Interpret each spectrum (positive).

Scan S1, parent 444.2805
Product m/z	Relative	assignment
89.0602	10.71	C4H9O2+
101.0601	100.00	C5H9O2+
109.0652	1.28
111.0808	1.62
117.0548	13.84	C5H9O3+
133.0860	7.04
145.0860	1.54
161.0809	1.41
163.1116	1.19
175.0753	1.03
177.1121	1.57
181.1222	3.44
189.1272	1.10
217.0868	1.10
217.1220	2.57
233.1379	1.16
245.1170	1.03
355.1902	2.87
373.2010	3.54
391.2134	1.62
426.2394	2.08
427.2541	1.92
Call: Tentatively CCOC(=O)CCOCCOCCOCCOCCOCCOCCOCCO (C19H38O10, [M+NH4]+). Eluted at 312 s.
Ranked candidates for C19H38O10 [M+NH4]+: 0.51 CCOC(=O)CCOCCOCCOCCOCCOCCOCCOCCO; 0.04 OCCOCCOCCOCCOCCOCCOCCOCCOCC1CO1; 0.04 CCOCCOCCOCCOCCOCCOCCOCCOCC(=O)OC; 0.41 other

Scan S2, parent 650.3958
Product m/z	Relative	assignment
87.0446	100.00	C4H7O2+
89.0602	26.10	C4H9O2+
117.0913	1.15
131.0341	2.16
131.0704	4.68	C6H11O3+
133.0860	16.86
175.0964	1.11
177.1122	3.41
219.1225	2.72
Call: Likely CC(=O)OCCOCCOCCOCCOCCOCCOCCOCCOCCOCCOCCOCCOCCO (C28H56O15, [M+NH4]+). Class: Carboxylic acids and derivatives. Eluted at 331 s.
Ranked candidates for C28H56O15 [M+NH4]+: 0.75 CC(=O)OCCOCCOCCOCCOCCOCCOCCOCCOCCOCCOCCOCCOCCO; 0.25 other

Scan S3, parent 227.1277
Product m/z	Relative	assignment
81.0704	11.88	C6H9+
85.0653	11.54	C5H9O+
93.0703	7.78	C7H9+
95.0859	7.66	C7H11+
97.0652	7.28	C6H9O+
99.0444	69.58	C5H7O2+
107.0858	19.41	C8H11+
109.0650	56.49	C7H9O+
111.0443	9.55	C6H7O2+
111.0807	19.40	C7H11O+
113.0599	14.26	C6H9O2+
121.1013	45.85
123.0805	100.00
125.0961	6.97	C8H13O+
127.0754	28.54	C7H11O2+
135.0804	17.85
137.0596	14.23	C8H9O2+
139.1116	13.59	C9H15O+
145.1011	13.01	C11H13+
149.0960	40.75
163.1116	28.71	C11H15O+
167.1065	29.54	C10H15O2+
169.0858	58.20	C9H13O3+
173.0959	7.34	C12H13O+
181.1221	26.51	C11H17O2+
191.1064	25.63	C12H15O2+
209.1170	15.86	C12H17O3+
227.1270	14.77	C12H19O4+ (precursor)
Call: C12H19O4+; most likely C12H18O4 as [M+H]+. No structure assigned. Eluted at 328 s.

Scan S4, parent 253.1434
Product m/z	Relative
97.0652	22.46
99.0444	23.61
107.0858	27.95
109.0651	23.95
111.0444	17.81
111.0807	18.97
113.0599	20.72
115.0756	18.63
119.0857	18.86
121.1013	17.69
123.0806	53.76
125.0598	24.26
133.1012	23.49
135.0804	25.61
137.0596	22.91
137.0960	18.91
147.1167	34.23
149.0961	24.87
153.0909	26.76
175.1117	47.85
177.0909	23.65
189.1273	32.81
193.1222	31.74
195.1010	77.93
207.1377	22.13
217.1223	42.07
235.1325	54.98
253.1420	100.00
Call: Mass differences fit H2O to 235.1325, 2 H2O to 217.1223, C2H4O2 to 193.1222, CH2O2 + H2O to 189.1273. Low-mass fragments fit 125.0598 C7H9O2+, 119.0857 C9H11+, 115.0756 C6H11O2+, 113.0599 C6H9O2+, 111.0807 C7H11O+, 111.0444 C6H7O2+, 109.0651 C7H9O+, 107.0858 C8H11+, 99.0444 C5H7O2+, 97.0652 C6H9O+. Eluted at 328 s.

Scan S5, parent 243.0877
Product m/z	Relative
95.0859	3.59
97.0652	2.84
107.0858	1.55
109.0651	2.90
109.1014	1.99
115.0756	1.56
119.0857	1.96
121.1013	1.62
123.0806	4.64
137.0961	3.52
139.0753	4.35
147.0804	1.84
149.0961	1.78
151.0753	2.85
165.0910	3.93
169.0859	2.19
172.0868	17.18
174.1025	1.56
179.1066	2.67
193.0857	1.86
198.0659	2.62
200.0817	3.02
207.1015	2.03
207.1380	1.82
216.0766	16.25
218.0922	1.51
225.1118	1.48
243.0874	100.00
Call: [M+H]+ of C12H10N4O2; probably lumichrome, Cc1cc2nc3[nH]c(=O)[nH]c(=O)c3nc2cc1C or a near isomer. Eluted at 312 s.

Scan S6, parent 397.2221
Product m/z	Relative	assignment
95.0496	16.41	C6H7O+
101.0601	14.21	C5H9O2+
107.0859	12.12	C8H11+
109.1015	24.71	C8H13+
121.1014	14.49
123.0807	14.20
133.1013	13.64
135.1168	17.20
145.1012	14.17	C11H13+
149.0597	23.77	C9H9O2+
157.1011	14.49	C12H13+
163.0752	25.12	C10H11O2+
163.1117	44.04	C11H15O+
181.0857	13.81	C10H13O3+
181.1222	41.48	C11H17O2+
191.0702	33.79	C11H11O3+
209.0803	14.66
245.1170	22.27
259.1689	12.48
269.1534	21.22	C18H21O2+
273.1121	18.33
283.1690	20.94	C19H23O2+
287.1635	33.74
301.1794	70.65
311.1638	25.56
319.1903	16.24	C19H27O4+
329.1746	100.00	C20H25O4+
347.1851	54.39	C20H27O5+
Call: C21H33O7+; most likely C21H32O7 as [M+H]+. No structure assigned. Eluted at 318 s.

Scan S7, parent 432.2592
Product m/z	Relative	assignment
89.0602	13.55	C4H9O2+
95.0496	24.46	C6H7O+
109.1015	20.43	C8H13+
115.0756	29.93	C6H11O2+
123.0806	12.19
125.0598	16.38	C7H9O2+
143.0703	58.69	C7H11O3+
147.1167	13.44
149.0597	20.64	C9H9O2+
163.1116	46.68	C11H15O+
181.1222	100.00	C11H17O2+
191.0702	24.85	C11H11O3+
195.1015	14.53	C11H15O3+
231.1377	12.29	C15H19O2+
245.1169	18.30
273.1119	18.82
273.1846	20.37
283.1691	18.37	C19H23O2+
287.1638	19.48
301.1794	48.14
311.1638	15.73
319.1902	80.91	C19H27O4+
329.1745	63.43
333.2058	21.55	C20H29O4+
347.1851	77.10	C20H27O5+
351.2165	62.84	C20H31O5+
361.2008	68.65	C21H29O5+
379.2117	49.44	C21H31O6+
Call: C21H38NO8+; most likely C21H34O8 as [M+NH4]+. No structure assigned. Eluted at 340 s.

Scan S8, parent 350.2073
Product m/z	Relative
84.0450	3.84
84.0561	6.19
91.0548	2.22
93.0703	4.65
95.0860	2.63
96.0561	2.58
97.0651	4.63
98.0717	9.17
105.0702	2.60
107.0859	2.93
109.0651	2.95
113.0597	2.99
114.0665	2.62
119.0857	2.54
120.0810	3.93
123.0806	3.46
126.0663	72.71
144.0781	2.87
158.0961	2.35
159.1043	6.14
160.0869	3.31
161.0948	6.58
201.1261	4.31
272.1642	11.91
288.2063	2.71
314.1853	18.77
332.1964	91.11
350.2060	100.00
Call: Low-mass fragments fit 126.0663 C5H8N3O+, 98.0717 C4H8N3+, 97.0651 C6H9O+, 93.0703 C7H9+, 84.0561 C3H6N3+. Eluted at 338 s.

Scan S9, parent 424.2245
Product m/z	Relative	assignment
79.0548	3.79
81.0705	2.69
91.0548	6.32	C7H7+
93.0704	4.22	C7H9+
95.0496	2.36
95.0861	3.59
105.0702	2.41
107.0860	2.39
119.0857	3.08
125.0599	5.36	C7H9O2+
126.0552	8.34	C6H8NO2+
127.0311	3.58
131.0858	1.92
145.1011	2.00
150.0549	2.88
152.0706	21.17	C8H10NO2+
166.0863	3.07
171.1169	2.19
188.1433	3.43
216.1381	3.49
234.1488	17.41	C14H20NO2+
262.1799	2.33
264.1958	3.50
388.2049	8.87	C23H31ClNO2+
389.1576	3.38
406.2145	100.00	C23H33ClNO3+
407.1705	2.19
424.2264	24.71	C23H35ClNO4+ (precursor)
Call: C23H35ClNO4+; most likely C23H34ClNO4 as [M+H]+. No structure assigned. Eluted at 343 s.

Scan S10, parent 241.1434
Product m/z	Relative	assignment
93.0703	23.96	C7H9+
95.0860	44.65	C7H11+
99.0445	30.69	C5H7O2+
107.0858	69.43	C8H11+
109.0651	34.06	C7H9O+
109.1014	28.96	C8H13+
113.0600	32.30	C6H9O2+
119.0857	49.73	C9H11+
121.1013	69.29
123.0806	83.15
125.0962	45.48	C8H13O+
135.0805	19.36
135.1168	28.98
137.0961	64.50
145.1011	37.65	C11H13+
147.0804	19.87	C10H11O+
149.0961	20.29
155.1065	21.02	C9H15O2+
159.1167	47.53	C12H15+
163.1116	83.74	C11H15O+
165.0910	37.11	C10H13O2+
177.1273	65.97	C12H17O+
181.1222	39.43	C11H17O2+
183.1016	39.14	C10H15O3+
187.1116	20.91	C13H15O+
195.1379	22.07	C12H19O2+
205.1222	100.00	C13H17O2+
223.1324	97.56
Call: C13H21O4+; most likely C13H20O4 as [M+H]+. No structure assigned. Eluted at 326 s.

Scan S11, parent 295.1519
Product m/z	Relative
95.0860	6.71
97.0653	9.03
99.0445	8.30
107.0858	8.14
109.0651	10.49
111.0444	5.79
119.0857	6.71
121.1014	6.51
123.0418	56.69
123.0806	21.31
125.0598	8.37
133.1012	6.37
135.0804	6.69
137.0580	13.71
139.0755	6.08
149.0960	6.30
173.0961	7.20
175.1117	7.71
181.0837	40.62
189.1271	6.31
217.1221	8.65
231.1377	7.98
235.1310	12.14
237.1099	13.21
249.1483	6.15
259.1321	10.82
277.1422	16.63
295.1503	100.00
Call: Candidate ion formulas, none certain: C14H24NaO5+ (87% of fragment height). Mass differences fit H2O to 277.1422, 2 H2O to 259.1321, C2H4O2 to 235.1310, CH2O2 + H2O to 231.1377. Low-mass fragments fit 125.0598 C7H9O2+, 119.0857 C9H11+, 111.0444 C6H7O2+, 109.0651 C7H9O+, 107.0858 C8H11+, 99.0445 C5H7O2+, 97.0653 C6H9O+, 95.0860 C7H11+. Eluted at 333 s.

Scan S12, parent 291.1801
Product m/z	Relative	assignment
79.0548	18.92	C6H7+
81.0704	6.29	C6H9+
83.0497	8.83	C5H7O+
85.0289	23.50	C4H5O2+
93.0703	26.39	C7H9+
95.0859	10.42	C7H11+
97.0652	30.35	C6H9O+
99.0444	11.68	C5H7O2+
101.0600	19.82	C5H9O2+
103.0393	7.76	C4H7O3+
105.0702	15.94	C8H9+
107.0858	100.00	C8H11+
111.0443	16.20	C6H7O2+
113.0599	26.22	C6H9O2+
115.0391	9.02	C5H7O3+
121.1013	48.95
123.0806	9.19
125.0597	8.05	C7H9O2+
125.0961	10.93	C8H13O+
129.0546	15.12	C6H9O3+
131.0855	14.53	C10H11+
139.1116	63.62	C9H15O+
149.0960	89.75
159.0651	28.00	C7H11O4+
167.1065	84.72
171.0651	10.61
223.1326	8.66	C13H19O3+
241.1431	14.03	C13H21O4+
Call: C14H27O6+; most likely C14H26O6 as [M+H]+. No structure assigned. Eluted at 334 s.

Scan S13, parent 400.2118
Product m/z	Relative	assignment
83.0497	2.82
91.0546	5.88	C7H7+
107.0858	2.98
109.0651	2.71
121.1013	3.12
125.0598	15.31	C7H9O2+
131.0855	3.70
133.0649	2.18
135.0805	2.97
145.1011	3.24
149.0597	3.73
149.0960	3.51
155.0853	3.45
157.1010	3.27
163.1116	27.37	C11H15O+
181.1221	100.00	C11H17O2+
191.0701	3.13
203.1064	2.80
209.0804	3.29
273.1121	2.41
283.1687	3.19
301.1798	2.54
311.1635	3.42
329.1740	6.34
347.1849	7.42
365.1586	2.32
382.2010	10.80	C23H28NO4+
400.2072	2.35
Call: [M+H]+ of C23H29NO5; a weak lead is CC1CCC2C(C)C(OC(C#N)c3ccccc3)OC3OC4(C)CCC1C32OO4 or something close to it. Eluted at 325 s.
Ranked candidates for C23H29NO5 [M+H]+: 0.32 CC1CCC2C(C)C(OC(C#N)c3ccccc3)OC3OC4(C)CCC1C32OO4; 0.04 CC1=C(C(=O)NCc2ccccc2)OC2OC3(C)CCC4C(C)CCC1C24OO3; 0.64 other

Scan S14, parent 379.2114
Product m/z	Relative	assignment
87.0446	25.59	C4H7O2+
105.0702	23.65	C8H9+
109.1015	29.93	C8H13+
115.0756	80.42	C6H11O2+
135.0804	24.72
135.1168	22.83
143.0703	97.27	C7H11O3+
147.1167	36.96
149.0597	44.92	C9H9O2+
163.1116	63.67	C11H15O+
175.1116	27.42	C12H15O+
181.1223	29.30	C11H17O2+
191.0701	40.97	C11H11O3+
193.1222	21.64	C12H17O2+
195.1013	21.97	C11H15O3+
217.1221	32.45	C14H17O2+
231.1377	32.69	C15H19O2+
245.1169	35.38	C15H17O3+
259.1689	22.89
273.1118	26.44
273.1844	38.99
283.1687	28.27
287.1636	27.64
301.1790	70.02
319.1900	100.00
329.1746	45.70	C20H25O4+
347.1853	60.06	C20H27O5+
351.2164	22.79	C20H31O5+
Call: Ion formula C21H31O6+; adduct and structure open. Eluted at 341 s.

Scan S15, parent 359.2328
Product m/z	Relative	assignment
85.0402	11.01	C3H5N2O+
87.0446	11.51	C4H7O2+
91.0547	8.26	C7H7+
93.0704	11.92	C7H9+
95.0860	10.20	C7H11+
97.0652	9.86	C6H9O+
105.0702	10.60	C8H9+
107.0859	23.21	C8H11+
109.0652	7.54	C7H9O+
109.1015	7.75	C8H13+
119.0857	7.08	C9H11+
121.1014	10.22
122.0966	17.85	C8H12N+
123.0806	10.24
133.1012	24.76
135.0805	22.84
137.0962	8.64
146.0964	10.69	C10H12N+
149.0961	32.35
160.1119	9.85	C11H14N+
161.0960	25.93	C11H13O+
164.1068	21.48	C10H14NO+
176.1068	17.15	C11H14NO+
178.1224	9.18	C11H16NO+
196.1332	10.97	C11H18NO2+
205.1336	79.88	C12H17N2O+
256.2268	8.13
359.2328	100.00	C21H31N2O3+ (precursor)
Call: C21H31N2O3+; most likely C21H30N2O3 as [M+H]+. No structure assigned. Eluted at 331 s.

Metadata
Source given for the study: environmental samples
Acquired on: Q Exactive
Run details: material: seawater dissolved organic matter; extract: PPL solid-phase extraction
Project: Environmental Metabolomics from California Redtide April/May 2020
Keywords: DOM, Environmental Metabolomics, Red Tide, Bloom
